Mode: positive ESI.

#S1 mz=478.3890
mz 88.1124 abund 100 C5H14N+
mz 427.8290 abund 20
mz 478.3895 abund 20 precursor
Call: Best ion formula, uncertain: C29H52NO4+. A better scan would help confirm this. (p = 0.84). tR 8.7 min.

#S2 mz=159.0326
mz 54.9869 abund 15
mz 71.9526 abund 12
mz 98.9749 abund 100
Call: Likely inorganic or metal-containing ion. (p = 0.80). tR 8.8 min.

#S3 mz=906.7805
mz 184.0715 abund 2
mz 277.2144 abund 2 C18H29O2+
mz 351.2495 abund 1
mz 467.3734 abund 1 C28H51O5+
mz 491.3709 abund 4 C30H51O5+
mz 493.3904 abund 2
mz 507.4062 abund 1 C31H55O5+
mz 517.4327 abund 1
mz 533.4212 abund 1 C33H57O5+
mz 577.5190 abund 14 C37H69O4+
mz 589.4819 abund 10 C37H65O5+
mz 615.4976 abund 17
mz 668.6378 abund 1
mz 747.6153 abund 9 C46H83O7+
mz 788.6810 abund 1
mz 792.6282 abund 1
mz 824.6703 abund 1
mz 851.7054 abund 2
mz 853.7316 abund 2 C55H97O6+ (loss of 2 H2O + NH3)
mz 871.7394 abund 17 C55H99O7+ (loss of H2O + NH3)
mz 888.7708 abund 1
mz 906.7761 abund 100 precursor
Call: Composition C55H104NO8+; not identified further. Likely class: Glycerolipids. (p = 0.99). tR 8.8 min.

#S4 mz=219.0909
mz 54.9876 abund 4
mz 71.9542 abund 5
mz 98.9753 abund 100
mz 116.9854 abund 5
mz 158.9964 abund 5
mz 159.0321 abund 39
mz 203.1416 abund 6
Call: Likely metal adduct ion. (p = 0.71). tR 8.9 min.

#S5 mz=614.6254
mz 264.2681 abund 89 C18H34N+
mz 614.6248 abund 100 precursor
Call: Best ion formula, uncertain: C42H80NO+. A better scan would help confirm this. (p = 0.70). tR 8.9 min.

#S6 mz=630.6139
mz 262.2525 abund 1 C18H32N+
mz 264.2652 abund 6 C16H35NNa+
mz 265.2540 abund 1
mz 280.2665 abund 2
mz 293.2140 abund 2
mz 612.6152 abund 2
mz 630.6165 abund 100 precursor
Call: Likely formula C40H81NO2 ([M+Na]+, ion C40H81NNaO2+). This ion alone may not settle the call. (p = 0.82). tR 8.9 min.

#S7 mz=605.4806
mz 275.2018 abund 2 C18H27O2+
mz 293.2116 abund 20 C18H29O3+
mz 605.4800 abund 100 precursor
Call: Best ion formula, uncertain: C37H65O6+. (p = 0.90). tR 9.0 min.

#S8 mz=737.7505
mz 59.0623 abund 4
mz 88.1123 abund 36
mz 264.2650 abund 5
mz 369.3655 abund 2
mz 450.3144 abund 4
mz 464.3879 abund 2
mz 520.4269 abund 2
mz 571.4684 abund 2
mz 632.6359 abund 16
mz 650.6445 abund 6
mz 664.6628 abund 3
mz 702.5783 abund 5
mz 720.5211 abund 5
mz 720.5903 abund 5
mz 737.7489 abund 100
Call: Tentative formulas, best first: C47H97N2O3+ (28% of fragment height). Small ions: 88.1123 C5H14N+. tR 9.0 min.

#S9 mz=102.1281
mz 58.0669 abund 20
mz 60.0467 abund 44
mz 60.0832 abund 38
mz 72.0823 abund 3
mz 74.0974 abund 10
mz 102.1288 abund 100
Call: Best ion formula, uncertain: C6H16N+. Much of the strong signal is not assigned to this ion. tR 9.0 min.

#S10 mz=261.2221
mz 67.0552 abund 6
mz 79.0551 abund 17
mz 81.0702 abund 5 C6H9+
mz 91.0539 abund 7 C7H7+
mz 93.0696 abund 15 C7H9+
mz 95.0852 abund 6 C7H11+
mz 98.9748 abund 18
mz 107.0855 abund 8 C8H11+
mz 121.1005 abund 12 C9H13+
mz 131.0848 abund 10 C10H11+
mz 133.1009 abund 6 C10H13+
mz 135.1164 abund 7 C10H15+
mz 145.0990 abund 6
mz 147.1174 abund 7 C11H15+
mz 149.1326 abund 13 C11H17+
mz 159.1141 abund 6
mz 163.1476 abund 18 C12H19+ (loss of C6H10O)
mz 173.1313 abund 7 C13H17+ (loss of C5H12O)
mz 177.1626 abund 7 C13H21+ (loss of C5H8O)
mz 233.2227 abund 5
mz 243.2096 abund 43 C18H27+ (loss of H2O)
mz 261.2206 abund 100 precursor
Call: A weak lead: FA 18:3, C18H30O2, [M+H-H2O]+. (p = 0.66). tR 9.0 min.

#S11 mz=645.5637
mz 135.1154 abund 2
mz 147.1145 abund 3
mz 161.1311 abund 4
mz 277.2170 abund 8 C18H29O2+
mz 367.3356 abund 5 C27H43+
mz 369.3503 abund 47 C27H45+
mz 645.5602 abund 100 precursor
Call: A weak lead: CE 18:4, C45H72O2, [M+H]+. (p = 0.59). tR 9.1 min.

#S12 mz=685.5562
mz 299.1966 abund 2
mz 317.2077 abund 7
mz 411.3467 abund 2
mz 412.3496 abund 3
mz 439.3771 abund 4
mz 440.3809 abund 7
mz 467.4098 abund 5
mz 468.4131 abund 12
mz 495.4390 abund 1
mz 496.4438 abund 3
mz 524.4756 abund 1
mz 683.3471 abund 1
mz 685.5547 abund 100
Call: Best ion formula, uncertain: C45H74NaO3+. This ion alone may not settle the call. tR 9.1 min.

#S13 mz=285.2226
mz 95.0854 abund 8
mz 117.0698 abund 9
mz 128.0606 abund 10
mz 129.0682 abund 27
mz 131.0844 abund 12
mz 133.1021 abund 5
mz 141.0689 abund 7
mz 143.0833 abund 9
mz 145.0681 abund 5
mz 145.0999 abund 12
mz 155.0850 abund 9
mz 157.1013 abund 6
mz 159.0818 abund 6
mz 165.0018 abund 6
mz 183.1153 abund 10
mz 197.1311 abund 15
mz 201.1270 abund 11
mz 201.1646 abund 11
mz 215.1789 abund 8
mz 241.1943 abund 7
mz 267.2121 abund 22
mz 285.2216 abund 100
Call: Composition C20H29O+; not identified further. tR 9.1 min.

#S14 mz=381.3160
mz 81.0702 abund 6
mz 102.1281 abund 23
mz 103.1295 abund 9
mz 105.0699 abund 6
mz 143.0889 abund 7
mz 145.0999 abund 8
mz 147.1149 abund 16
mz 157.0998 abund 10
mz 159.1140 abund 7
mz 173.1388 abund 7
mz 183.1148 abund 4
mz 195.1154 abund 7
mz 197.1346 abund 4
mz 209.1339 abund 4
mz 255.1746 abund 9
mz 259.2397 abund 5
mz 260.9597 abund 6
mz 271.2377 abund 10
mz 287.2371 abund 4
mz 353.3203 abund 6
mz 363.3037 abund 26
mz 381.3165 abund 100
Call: Composition C27H41O+; not identified further. tR 9.2 min.

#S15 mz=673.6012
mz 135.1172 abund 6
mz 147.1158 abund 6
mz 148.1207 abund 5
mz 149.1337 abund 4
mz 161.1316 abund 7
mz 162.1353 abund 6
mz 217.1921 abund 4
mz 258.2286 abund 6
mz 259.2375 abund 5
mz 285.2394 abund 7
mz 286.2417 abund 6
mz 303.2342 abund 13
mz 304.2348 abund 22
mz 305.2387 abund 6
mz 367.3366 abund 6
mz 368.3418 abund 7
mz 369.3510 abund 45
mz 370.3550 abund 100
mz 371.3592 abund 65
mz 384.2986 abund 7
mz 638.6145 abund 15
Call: Small ions: 161.1316 C12H17+, 147.1158 C11H15+, 135.1172 C10H15+. tR 9.2 min.

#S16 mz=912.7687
mz 277.2161 abund 11 C18H29O2+
mz 551.5052 abund 7
mz 575.5045 abund 18 C37H67O4+
mz 577.5201 abund 15 C37H69O4+
mz 591.4993 abund 5 C37H67O5+
mz 597.4890 abund 6 C39H65O4+
mz 599.5045 abund 9 C39H67O4+
mz 601.5191 abund 42 C39H69O4+
mz 613.4849 abund 47 C39H65O5+
mz 615.4999 abund 45 C39H67O5+
mz 621.4863 abund 10
mz 639.4973 abund 5 C41H67O5+
mz 877.7320 abund 50 C57H97O6+ (loss of H2O + NH3)
mz 891.7089 abund 14
mz 895.7421 abund 100 C57H99O7+ (loss of NH3)
Call: Best ion formula, uncertain: C57H102NO7+. tR 9.2 min.

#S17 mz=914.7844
mz 267.2098 abund 2 C20H27+
mz 285.2203 abund 6 C20H29O+
mz 577.5189 abund 31 C37H69O4+
mz 595.4735 abund 4
mz 597.4866 abund 7 C39H65O4+
mz 599.5034 abund 3 C39H67O4+
mz 601.5182 abund 12 C39H69O4+
mz 603.5347 abund 8 C39H71O4+
mz 615.4986 abund 25 C39H67O5+
mz 617.5148 abund 13 C39H69O5+
mz 623.5040 abund 8
mz 879.7441 abund 56 C57H99O6+ (loss of H2O + NH3)
mz 897.7536 abund 23 C57H101O7+ (loss of NH3)
mz 914.7794 abund 100 precursor
Call: Best ion formula, uncertain: C57H104NO7+. tR 9.4 min.

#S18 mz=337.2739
mz 67.0551 abund 5 C5H7+
mz 81.0703 abund 5 C6H9+
mz 93.0700 abund 6 C7H9+
mz 121.1034 abund 5
mz 135.1168 abund 7 C10H15+
mz 151.1113 abund 10 C10H15O+
mz 159.1146 abund 4
mz 161.1318 abund 6 C12H17+
mz 179.1416 abund 33
mz 259.2040 abund 6 C18H27O+ (loss of C3H10O2)
mz 277.2156 abund 100 C18H29O2+ (loss of C3H8O)
mz 295.2260 abund 11 C18H31O3+ (loss of C3H6)
mz 337.2735 abund 61 precursor
Call: Probably FA 21:3;O, C21H36O3, as [M+H]+. (p = 0.79). tR 9.5 min.

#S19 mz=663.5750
mz 161.1323 abund 5 C12H17+
mz 243.2099 abund 4 C18H27+
mz 277.2154 abund 14 C18H29O2+
mz 295.2274 abund 32 C18H31O3+
mz 369.3519 abund 100 C27H45+
mz 439.2008 abund 4
mz 495.2648 abund 17
mz 551.3292 abund 13
mz 607.3866 abund 14
mz 663.5654 abund 81 precursor
Call: Likely formula C45H74O3 ([M+H]+, ion C45H75O3+). Likely class: Steroids and steroid derivatives. (p = 0.96). tR 9.5 min.
Chance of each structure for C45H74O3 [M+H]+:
- CCCCCc1oc(CCCCCCC(=O)OC2CCC3(C)C(=CCC4C3CCC3(C)C(C(C)CCCC(C)C)CCC43)C2)c(C)c1C: 14%
- something else: 86%

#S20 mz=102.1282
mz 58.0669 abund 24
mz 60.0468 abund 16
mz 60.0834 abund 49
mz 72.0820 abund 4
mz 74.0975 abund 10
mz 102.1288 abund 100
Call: Best ion formula, uncertain: C6H16N+. tR 9.5 min.

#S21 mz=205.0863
mz 63.9287 abund 4
mz 65.0387 abund 6 C5H5+
mz 121.0282 abund 12 C7H5O2+ (loss of C5H8O)
mz 131.0762 abund 5
mz 149.0223 abund 100 C8H5O3+ (loss of C4H8)
mz 163.9681 abund 11
mz 170.9663 abund 6
Call: Likely Monobutyl phthalate, CCCCOC(=O)c1ccccc1C(=O)O or a close isomer (C12H14O4, [M+H-H2O]+). (p = 0.82). tR 9.6 min.
Chance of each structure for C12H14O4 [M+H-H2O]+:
- Monobutyl phthalate, CCCCOC(=O)c1ccccc1C(=O)O: 39%
- something else: 61%

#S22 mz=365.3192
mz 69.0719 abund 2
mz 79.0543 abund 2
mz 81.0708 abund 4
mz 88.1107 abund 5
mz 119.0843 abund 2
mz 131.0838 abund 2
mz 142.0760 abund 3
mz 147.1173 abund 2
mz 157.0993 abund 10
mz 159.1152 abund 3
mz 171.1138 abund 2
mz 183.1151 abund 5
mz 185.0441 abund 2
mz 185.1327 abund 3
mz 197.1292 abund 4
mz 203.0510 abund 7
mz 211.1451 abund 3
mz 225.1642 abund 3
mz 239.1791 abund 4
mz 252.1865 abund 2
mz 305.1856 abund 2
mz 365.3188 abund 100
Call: Small ions: 147.1173 C11H15+, 79.0543 C6H7+. tR 9.8 min.

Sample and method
Run type: pooled QC
Study: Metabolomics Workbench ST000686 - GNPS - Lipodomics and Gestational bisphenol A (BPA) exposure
